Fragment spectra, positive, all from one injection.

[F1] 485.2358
67.0546 20 C5H7+
69.0340 18 C4H5O+
73.0287 55 C3H5O2+
79.0543 20 C6H7+
80.0546 10
81.0338 11 C5H5O+
81.0701 21 C6H9+
83.0495 21 C5H7O+
87.0442 57 C4H7O2+
89.0599 100 C4H9O2+
91.0546 11 C7H7+
93.0700 20 C7H9+
95.0494 11 C6H7O+
95.0855 12 C7H11+
102.0677 28
105.0699 20 C8H9+
107.0857 21 C8H11+
131.0856 18 C10H11+
133.0865 40
143.1075 15 C8H15O2+
425.2142 19 C20H34NaO8+ loss of C2H4O2
485.2347 78 C22H38NaO10+ precursor
ID: Best ion formula, uncertain: C22H38NaO10+. This ion alone may not settle the call. Retention 288 s.

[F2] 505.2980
67.0545 2 C5H7+
73.0288 2 C3H5O2+
79.0544 2 C6H7+
81.0336 3 C5H5O+
81.0701 3 C6H9+
83.0492 3 C5H7O+
87.0443 2 C4H7O2+
89.0599 11 C4H9O2+
91.0544 2 C7H7+
93.0700 2 C7H9+
95.0493 1 C6H7O+
95.0856 1 C7H11+
97.0651 1 C6H9O+
102.0673 1
105.0701 2 C8H9+
107.0856 1 C8H11+
117.0696 1 C9H9+
119.0855 2 C9H11+
121.1015 1 C9H13+
133.0861 5
177.1125 1
505.2990 100 C23H46NaO10+ precursor
ID: Likely formula C23H46O10 ([M+Na]+, ion C23H46NaO10+). This ion alone may not settle the call. Retention 292 s.

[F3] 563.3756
55.0548 7 C4H7+
67.0546 7 C5H7+
73.0287 10 C3H5O2+
79.0546 14 C6H7+
81.0338 13 C5H5O+
81.0702 14 C6H9+
83.0494 13 C5H7O+
87.0444 8 C4H7O2+
89.0599 34 C4H9O2+ (piece *COC(C)CO)
91.0545 9 C7H7+
93.0701 8 C7H9+
95.0493 8 C6H7O+
95.0858 7 C7H11+
105.0703 11 C8H9+
107.0493 5 C7H7O+
107.0857 5 C8H11+
117.0701 6 C9H9+
131.0858 10 C10H11+
133.0860 13
133.1013 7
171.1382 8 C10H19O2+
563.3788 100 C27H56NaO10+ precursor
ID: Likely PPG (9), CC(O)COC(C)COC(C)COC(C)COC(C)COC(C)COC(C)COC(C)COC(C)CO (C27H56O10, [M+Na]+). Likely class: Organooxygen compounds. This ion alone may not settle the call. Retention 294 s.

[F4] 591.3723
55.0548 10 C4H7+
67.0547 12 C5H7+
73.0288 16 C3H5O2+
79.0545 32 C6H7+
81.0338 32 C5H5O+
81.0701 20 C6H9+
83.0494 29 C5H7O+
87.0442 22 C4H7O2+
89.0599 100 C4H9O2+
91.0544 17 C7H7+
93.0700 18 C7H9+
95.0493 17 C6H7O+
95.0859 12 C7H11+
97.0649 10 C6H9O+
105.0701 17 C8H9+
119.0858 10 C9H11+
129.0703 10 C10H9+
131.0858 15 C10H11+
133.0861 42
143.1069 12 C8H15O2+
177.1121 14
591.3729 83 C28H56NaO11+ precursor
ID: Likely formula C28H56O11 ([M+Na]+, ion C28H56NaO11+). This ion alone may not settle the call. Retention 292 s.

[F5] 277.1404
57.0703 2 C4H9+
67.0546 3 C5H7+
79.0545 2 C6H7+
81.0700 3 C6H9+
87.0442 2 C4H7O2+
89.0597 2
89.9713 2
91.0542 3 C7H7+
93.0701 6 C7H9+
95.0496 1 C6H7O+
95.0857 3 C7H11+
105.0698 3 C8H9+
107.0857 3 C8H11+
119.0855 2 C9H11+
121.1019 3 C9H13+
122.0817 2
149.1324 2 C11H17+
161.1316 2
228.2328 8
257.0889 1
259.1129 2
277.1411 100 C14H22NaO4+ precursor
ID: Likely formula C14H22O4 ([M+Na]+, ion C14H22NaO4+). This scan alone may not settle the call. Retention 288 s.

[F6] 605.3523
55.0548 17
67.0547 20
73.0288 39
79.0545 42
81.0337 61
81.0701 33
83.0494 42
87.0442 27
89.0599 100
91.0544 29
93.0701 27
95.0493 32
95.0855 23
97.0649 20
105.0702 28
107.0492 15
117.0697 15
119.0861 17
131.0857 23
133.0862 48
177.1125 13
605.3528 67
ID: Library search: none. Candidate ion formulas, none certain: C30H53O12+ (100% of fragment height). If right, neutral C30H52O12, [M+H]+. Assuming C30H53O12+: fragment formulas: 131.0857 C10H11+, 119.0861 C9H11+, 117.0697 C9H9+, 107.0492 C7H7O+, 105.0702 C8H9+, 97.0649 C6H9O+, 95.0855 C7H11+, 95.0493 C6H7O+, 93.0701 C7H9+, 91.0544 C7H7+, 89.0599 C4H9O2+, 87.0442 C4H7O2+, 83.0494 C5H7O+, 81.0701 C6H9+, 81.0337 C5H5O+, 79.0545 C6H7+, 73.0288 C3H5O2+, 67.0547 C5H7+, 55.0548 C4H7+. Retention 291 s.

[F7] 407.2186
55.0548 4 C4H7+
73.0288 100 C3H5O2+
81.0701 5 C6H9+
83.0495 5 C5H7O+
83.0858 11 C6H11+
87.0445 4 C4H7O2+
89.0599 24
93.0703 4
126.0917 5 C7H12NO+
132.0808 6 C9H10N+
133.0864 18
133.1008 4
143.1074 23 C8H15O2+
150.0918 18 C9H12NO+
174.0764 4 C7H12NO4+
174.0919 32 C11H12NO+
192.1021 29 C11H14NO2+
210.1126 28 C11H16NO3+
222.1131 4 C12H16NO3+
282.1342 48 C14H20NO5+
347.1974 21 C19H27N2O4+ loss of C2H4O2
407.2171 27 C21H31N2O6+ precursor
ID: Best ion formula, uncertain: C21H31N2O6+. Retention 285 s.

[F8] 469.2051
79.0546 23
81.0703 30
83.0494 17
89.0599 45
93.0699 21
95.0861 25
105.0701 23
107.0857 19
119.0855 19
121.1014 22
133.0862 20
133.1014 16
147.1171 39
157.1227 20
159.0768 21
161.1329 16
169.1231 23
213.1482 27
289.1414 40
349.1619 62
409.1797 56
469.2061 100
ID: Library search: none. Formula: undetermined. Losses from the precursor: C6H12O6 to 289.1414. Small ions: 169.1231 C10H17O2+, 161.1329 C12H17+, 159.0768 C6H11N2O3+, 157.1227 C9H17O2+, 147.1171 C11H15+, 121.1014 C9H13+, 119.0855 C9H11+, 107.0857 C8H11+, 105.0701 C8H9+, 95.0861 C7H11+, 93.0699 C7H9+, 89.0599 C4H9O2+, 83.0494 C5H7O+, 81.0703 C6H9+, 79.0546 C6H7+. Often a marker: 89.0599 (polyethylene glycol unit); isomers are possible. Retention 293 s.

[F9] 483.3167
67.0547 4
73.0286 4
81.0337 5 C5H5O+
81.0703 6 C6H9+
83.0493 4 C5H7O+
87.0442 10 C4H7O2+
89.0599 41 C4H9O2+
91.0543 5 C7H7+
93.0700 5 C7H9+
95.0858 13 C7H11+
105.0700 4
107.0856 5 C8H11+
119.0861 6 C9H11+
121.1015 4
131.0861 4 C10H11+
133.0862 23
143.1072 6 C8H15O2+
157.1226 100 C9H17O2+
227.1654 14 C13H23O3+
303.1560 4
363.1790 12
423.1976 6
ID: Best ion formula, uncertain: C23H47O10+. Retention 293 s.

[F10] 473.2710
67.0547 22 C5H7+
69.0701 9 C5H9+
73.0289 28 C3H5O2+
79.0544 20 C6H7+
81.0339 16 C5H5O+
81.0702 25 C6H9+
87.0442 37 C4H7O2+
89.0599 100 C4H9O2+
91.0546 18 C7H7+
93.0701 20 C7H9+
95.0490 8 C6H7O+
95.0857 10 C7H11+
107.0858 11 C8H11+
117.0704 8 C9H9+
131.0854 11 C10H11+
133.0861 38
133.1016 9
143.1069 60 C8H15O2+
173.1319 15 C13H17+
229.1441 19 C12H21O4+
331.1924 8
473.2746 59 C22H42NaO9+ precursor
ID: Best ion formula, uncertain: C22H42NaO9+. This ion alone may not settle the call. Retention 288 s.

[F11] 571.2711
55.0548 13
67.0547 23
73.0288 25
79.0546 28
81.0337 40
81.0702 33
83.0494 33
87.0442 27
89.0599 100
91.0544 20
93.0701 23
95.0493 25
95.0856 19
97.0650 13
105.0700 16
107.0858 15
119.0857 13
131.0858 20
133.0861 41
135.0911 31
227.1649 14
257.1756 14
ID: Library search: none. Formula: undetermined. Small ions: 131.0858 C10H11+, 119.0857 C9H11+, 107.0858 C8H11+, 105.0700 C8H9+, 97.0650 C6H9O+, 95.0856 C7H11+, 95.0493 C6H7O+, 93.0701 C7H9+, 91.0544 C7H7+, 89.0599 C4H9O2+, 87.0442 C4H7O2+, 83.0494 C5H7O+, 81.0702 C6H9+, 81.0337 C5H5O+, 79.0546 C6H7+, 73.0288 C3H5O2+, 67.0547 C5H7+, 55.0548 C4H7+. Often a marker: 91.0544 (benzyl or tropylium), 89.0599 (polyethylene glycol unit); isomers are possible. Retention 292 s.

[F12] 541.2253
73.0286 29 C3H5O2+
79.0546 34 C6H7+
81.0337 24 C5H5O+
81.0699 28 C6H9+
83.0494 36 C5H7O+
87.0444 31 C4H7O2+
89.0598 85 C4H9O2+
91.0544 27 C7H7+
93.0702 27 C7H9+
105.0701 32 C8H9+
119.0858 31 C9H11+
133.0863 43
157.1017 25 C12H13+
159.1171 77 C12H15+
183.1170 24 C14H15+
219.1385 40 C14H19O2+
241.1202 52 C14H18NaO2+
301.1407 45 C16H22NaO4+
361.1629 49 C18H26NaO6+
421.1831 46 C20H30NaO8+
481.2057 49 C22H34NaO10+ loss of C2H4O2
541.2250 100 C24H38NaO12+ precursor
ID: Best ion formula, uncertain: C24H38NaO12+. Retention 288 s.

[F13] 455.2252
67.0547 19 C5H7+
71.0495 19 C4H7O+
79.0545 18 C6H7+
81.0339 12 C5H5O+
81.0703 25 C6H9+
85.0651 57 C5H9O+
89.0599 33 C4H9O2+
91.0544 20 C7H7+
93.0702 16 C7H9+
95.0856 22 C7H11+
105.0704 12 C8H9+
107.0855 15 C8H11+
109.1014 15 C8H13+
119.0859 25 C9H11+
121.1013 11 C9H13+
133.1013 21
155.1430 19 C10H19O+
175.1487 13 C13H19+
193.1592 13 C13H21O+
335.1829 25 C17H28NaO5+
395.2048 51 C19H32NaO7+ loss of C2H4O2
455.2243 100 C21H36NaO9+ precursor
ID: Likely formula C21H36O9 ([M+Na]+, ion C21H36NaO9+). Retention 286 s.

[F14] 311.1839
57.0704 11 C4H9+
79.0545 6 C6H7+
81.0704 7 C6H9+
83.0495 5 C5H7O+
93.0699 3
95.0857 8 C7H11+
97.0648 3
99.0803 11 C6H11O+
107.0858 3
109.1010 6 C8H13+
111.0445 3
121.1011 6 C9H13+
139.1121 13 C9H15O+
167.1070 51 C10H15O2+
181.0496 3
209.1175 33 C12H17O3+
237.1125 17 C13H17O4+ loss of C4H10O
265.1801 100 C16H25O3+ loss of CH2O2
266.1837 7
293.1746 96 C17H25O4+ loss of H2O
294.1780 7
311.1840 33 C17H27O5+ precursor
ID: Best ion formula, uncertain: C17H27O5+. This scan alone may not settle the call. Retention 289 s.

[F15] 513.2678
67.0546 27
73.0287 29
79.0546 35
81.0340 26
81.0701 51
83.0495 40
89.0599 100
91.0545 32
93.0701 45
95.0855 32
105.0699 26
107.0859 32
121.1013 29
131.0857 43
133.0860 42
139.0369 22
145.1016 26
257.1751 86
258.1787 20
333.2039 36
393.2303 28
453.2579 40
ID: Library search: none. Candidate ion formulas, none certain: C24H42NaO10+ (91% of fragment height). Losses from the precursor: C6H12O6 to 333.2039. Small ions: 145.1016 C11H13+, 131.0857 C10H11+, 121.1013 C9H13+, 107.0859 C8H11+, 105.0699 C8H9+, 95.0855 C7H11+, 93.0701 C7H9+, 91.0545 C7H7+, 89.0599 C4H9O2+, 83.0495 C5H7O+, 81.0701 C6H9+, 81.0340 C5H5O+, 79.0546 C6H7+, 73.0287 C3H5O2+, 67.0546 C5H7+. Often a marker: 91.0545 (benzyl or tropylium), 89.0599 (polyethylene glycol unit); isomers are possible. Retention 288 s.

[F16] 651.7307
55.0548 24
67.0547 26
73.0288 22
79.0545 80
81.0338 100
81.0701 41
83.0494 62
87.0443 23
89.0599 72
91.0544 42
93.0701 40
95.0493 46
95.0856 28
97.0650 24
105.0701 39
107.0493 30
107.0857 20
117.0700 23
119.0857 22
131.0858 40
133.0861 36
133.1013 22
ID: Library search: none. Formula: undetermined. Small ions: 131.0858 C10H11+, 119.0857 C9H11+, 117.0700 C9H9+, 107.0857 C8H11+, 107.0493 C7H7O+, 105.0701 C8H9+, 97.0650 C6H9O+, 95.0856 C7H11+, 95.0493 C6H7O+, 93.0701 C7H9+, 91.0544 C7H7+, 89.0599 C4H9O2+, 87.0443 C4H7O2+, 83.0494 C5H7O+, 81.0701 C6H9+, 81.0338 C5H5O+, 79.0545 C6H7+, 73.0288 C3H5O2+, 67.0547 C5H7+, 55.0548 C4H7+. Often a marker: 91.0544 (benzyl or tropylium), 89.0599 (polyethylene glycol unit); isomers are possible. Retention 286 s.

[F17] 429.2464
67.0546 2 C5H7+
79.0544 2 C6H7+
81.0337 3 C5H5O+
81.0700 6 C6H9+
83.0495 2 C5H7O+
87.0442 6 C4H7O2+
89.0598 13 C4H9O2+
91.0543 2 C7H7+
93.0700 7 C7H9+
95.0856 5 C7H11+
105.0700 3 C8H9+
107.0857 2 C8H11+
119.0858 3 C9H11+
123.0807 2 C8H11O+
133.0650 35 C9H9O+
133.0856 5
133.1012 2
145.1018 2 C11H13+
171.1168 2 C13H15+
309.2048 2
369.2266 2 C20H33O6+ loss of C2H4O2
429.2463 100 C22H37O8+ precursor
ID: Best ion formula, uncertain: C22H37O8+. This scan alone may not settle the call. Retention 290 s.

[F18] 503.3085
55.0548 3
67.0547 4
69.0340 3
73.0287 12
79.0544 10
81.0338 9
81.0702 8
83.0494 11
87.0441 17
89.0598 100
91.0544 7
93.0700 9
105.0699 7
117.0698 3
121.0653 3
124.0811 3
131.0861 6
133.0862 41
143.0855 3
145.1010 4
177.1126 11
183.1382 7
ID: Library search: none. Formula: undetermined. Small ions: 131.0861 C10H11+, 105.0699 C8H9+, 93.0700 C7H9+, 91.0544 C7H7+, 89.0598 C4H9O2+, 87.0441 C4H7O2+, 83.0494 C5H7O+, 81.0702 C6H9+, 81.0338 C5H5O+, 79.0544 C6H7+, 73.0287 C3H5O2+. Often a marker: 89.0598 (polyethylene glycol unit); isomers are possible. Retention 287 s.

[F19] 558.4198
57.0341 8 C3H5O+
59.0497 100 C3H7O+
67.0547 6 C5H7+
73.0287 10 C3H5O2+
79.0545 9 C6H7+
81.0339 9 C5H5O+
81.0701 9 C6H9+
83.0492 7 C5H7O+
87.0442 10 C4H7O2+
89.0600 33 C4H9O2+ (piece *COC(C)CO)
91.0544 5 C7H7+
93.0703 7 C7H9+
105.0699 6 C8H9+
107.0858 4 C8H11+
115.0757 5 C6H11O2+
117.0912 33 C6H13O2+
133.0861 16
169.1227 26 C10H17O2+
170.1259 15
175.1333 12 C9H19O3+
177.1124 4
447.3452 6
ID: Likely PPG (9), CC(O)COC(C)COC(C)COC(C)COC(C)COC(C)COC(C)COC(C)COC(C)CO (C27H56O10, [M+NH4]+). Likely class: Organooxygen compounds. Retention 294 s.
Chance of each structure for C27H56O10 [M+NH4]+: 81% PPG (9), CC(O)COC(C)COC(C)COC(C)COC(C)COC(C)COC(C)COC(C)COC(C)CO; 19% something else

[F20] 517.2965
67.0546 6 C5H7+
71.0494 5 C4H7O+
73.0286 8 C3H5O2+
79.0547 9 C6H7+
81.0335 6 C5H5O+
81.0700 7 C6H9+
83.0495 15 C5H7O+
87.0440 9 C4H7O2+
89.0599 27 C4H9O2+
91.0544 3 C7H7+
93.0699 7 C7H9+
95.0492 7 C6H7O+
95.0855 5 C7H11+
97.0650 5 C6H9O+
103.0391 5 C4H7O3+
105.0701 7 C8H9+
119.0858 6 C9H11+
131.0856 8 C10H11+
133.0862 13
133.1011 3
319.1374 8 C12H24NaO8+
517.2985 100 C24H46NaO10+ precursor
ID: Best ion formula, uncertain: C24H46NaO10+. This ion alone may not settle the call. Retention 294 s.

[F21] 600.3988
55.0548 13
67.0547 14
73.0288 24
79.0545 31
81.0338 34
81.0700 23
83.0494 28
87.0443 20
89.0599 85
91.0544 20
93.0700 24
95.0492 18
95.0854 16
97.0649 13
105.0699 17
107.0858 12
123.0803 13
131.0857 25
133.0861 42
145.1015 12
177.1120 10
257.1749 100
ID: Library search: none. Candidate ion formulas, none certain: C30H60NNaO7P+ (100% of fragment height). Small ions: 145.1015 C11H13+, 131.0857 C10H11+, 123.0803 C8H11O+, 107.0858 C8H11+, 105.0699 C8H9+, 97.0649 C6H9O+, 95.0854 C7H11+, 95.0492 C6H7O+, 93.0700 C7H9+, 91.0544 C7H7+, 89.0599 C4H9O2+, 87.0443 C4H7O2+, 83.0494 C5H7O+, 81.0700 C6H9+, 81.0338 C5H5O+, 79.0545 C6H7+, 73.0288 C3H5O2+, 67.0547 C5H7+, 55.0548 C4H7+. Often a marker: 91.0544 (benzyl or tropylium), 89.0599 (polyethylene glycol unit); isomers are possible. Retention 291 s.

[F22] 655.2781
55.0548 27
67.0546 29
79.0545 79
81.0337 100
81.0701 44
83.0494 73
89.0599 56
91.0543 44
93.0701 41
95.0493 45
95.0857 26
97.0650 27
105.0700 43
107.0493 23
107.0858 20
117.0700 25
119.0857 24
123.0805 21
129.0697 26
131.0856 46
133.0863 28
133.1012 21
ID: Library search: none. Candidate ion formulas, none certain: C28H47O17+ (100% of fragment height). Small ions: 131.0856 C10H11+, 129.0697 C10H9+, 123.0805 C8H11O+, 119.0857 C9H11+, 117.0700 C9H9+, 107.0858 C8H11+, 107.0493 C7H7O+, 105.0700 C8H9+, 97.0650 C6H9O+, 95.0857 C7H11+, 95.0493 C6H7O+, 93.0701 C7H9+, 91.0543 C7H7+, 89.0599 C4H9O2+, 83.0494 C5H7O+, 81.0701 C6H9+, 81.0337 C5H5O+, 79.0545 C6H7+, 67.0546 C5H7+, 55.0548 C4H7+. Often a marker: 91.0543 (benzyl or tropylium), 89.0599 (polyethylene glycol unit); isomers are possible. Retention 289 s.

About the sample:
Species: Homo sapiens
Acquired on: Q Exactive
Study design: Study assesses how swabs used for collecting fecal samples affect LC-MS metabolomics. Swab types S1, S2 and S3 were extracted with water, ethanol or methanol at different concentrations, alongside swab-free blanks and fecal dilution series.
Method: C18 RP-UHPLC Q Exactive positive
Extract: 100% water
Material: feces
Swab type: S1
Project: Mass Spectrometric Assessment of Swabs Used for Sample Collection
